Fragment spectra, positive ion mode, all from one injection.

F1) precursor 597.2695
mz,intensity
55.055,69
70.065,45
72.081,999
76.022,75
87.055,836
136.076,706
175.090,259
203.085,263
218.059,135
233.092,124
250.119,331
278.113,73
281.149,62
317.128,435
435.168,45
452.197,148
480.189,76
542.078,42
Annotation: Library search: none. No formula scored well. Fragments with one fitting formula: 136.076 C8H10NO+, 87.055 C3H7N2O+, 72.081 C4H10N+, 55.055 C4H7+. Often a marker: 136.076 (tyrosine immonium); isomers are possible. Retention 2.5 min.

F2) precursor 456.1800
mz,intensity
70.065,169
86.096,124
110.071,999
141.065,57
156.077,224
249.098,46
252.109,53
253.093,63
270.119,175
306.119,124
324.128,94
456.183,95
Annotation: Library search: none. No formula scored well. Fragments with one fitting formula: 156.077 C6H10N3O2+, 141.065 C6H9N2O2+, 110.071 C5H8N3+, 86.096 C5H12N+, 70.065 C4H8N+. Often a marker: 110.071 (histidine immonium), 70.065 (proline immonium); isomers are possible. Retention 2.5 min.

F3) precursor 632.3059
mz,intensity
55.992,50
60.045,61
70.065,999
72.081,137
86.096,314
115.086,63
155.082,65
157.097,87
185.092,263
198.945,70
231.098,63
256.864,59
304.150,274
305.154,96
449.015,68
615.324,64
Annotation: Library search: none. No formula scored well. Fragments with one fitting formula: 157.097 C7H13N2O2+, 115.086 C5H11N2O+, 86.096 C5H12N+, 72.081 C4H10N+, 70.065 C4H8N+, 60.045 C2H6NO+. Often a marker: 86.096 (leucine or isoleucine immonium), 70.065 (proline immonium); isomers are possible. Retention 2.5 min.

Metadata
Sample origin: Mus musculus
MS platform: Q Exactive
Sample metadata: sleep: sleep deprivation; extract: methanol-water (1:1); method: C18 reverse phase, positive mode, Q Exactive; material: stool; strain: C57BL/6N; latitude and longitude as deposited: 42.06 N, 87.67 W; time: necropsy; treatment: MV
Study: ONR Primary - Stool
